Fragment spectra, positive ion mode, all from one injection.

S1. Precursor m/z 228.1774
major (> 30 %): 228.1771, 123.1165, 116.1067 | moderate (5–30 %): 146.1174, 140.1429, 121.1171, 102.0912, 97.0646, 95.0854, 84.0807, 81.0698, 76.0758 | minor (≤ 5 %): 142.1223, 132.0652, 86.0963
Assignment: Small ions: 140.1429 C9H18N+, 123.1165 C9H15+, 95.0854 C7H11+, 84.0807 C5H10N+, 81.0698 C6H9+. Eluted at 1.8 min.

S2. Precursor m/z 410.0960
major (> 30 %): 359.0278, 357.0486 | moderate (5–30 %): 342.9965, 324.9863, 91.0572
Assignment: Reads as siloxane background ion. (p = 0.95). Eluted at 3.7 min.

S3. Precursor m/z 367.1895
major (> 30 %): 219.1166 [C17H15+] | moderate (5–30 %): 247.1111 [C18H15O+], 229.1003, 205.1006 [C16H13+], 204.0932, 91.0540 [C7H7+], 80.9479
Assignment: C23H27O4+; most likely C23H26O4 as [M+H]+. No structure assigned. (p = 0.84). Eluted at 5.8 min.

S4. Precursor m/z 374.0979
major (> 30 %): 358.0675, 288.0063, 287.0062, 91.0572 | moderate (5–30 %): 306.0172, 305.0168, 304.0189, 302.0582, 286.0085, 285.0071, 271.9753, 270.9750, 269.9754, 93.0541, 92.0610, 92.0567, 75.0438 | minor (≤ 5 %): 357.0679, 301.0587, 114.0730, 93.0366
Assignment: Tentative formulas, best first: C18H20N3O2S2+ (score 0.61, explains 54%). The first would be C18H19N3O2S2 as [M+H]+. Assuming C18H20N3O2S2+: fragments: 358.0675 C17H16N3O2S2+, 304.0189 C13H10N3O2S2+, 286.0085 C13H8N3OS2+, 93.0366 C3H9OS+, 91.0572 C4H11S+, 75.0438 C3H7O2+. Eluted at 6.7 min.

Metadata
Organism: Homo sapiens
MS platform: Q Exactive
Study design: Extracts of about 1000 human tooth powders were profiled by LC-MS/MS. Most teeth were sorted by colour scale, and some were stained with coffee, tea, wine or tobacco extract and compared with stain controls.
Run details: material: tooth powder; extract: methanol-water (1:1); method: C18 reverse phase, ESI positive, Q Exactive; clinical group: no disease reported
Project: phase2 1000 teeth
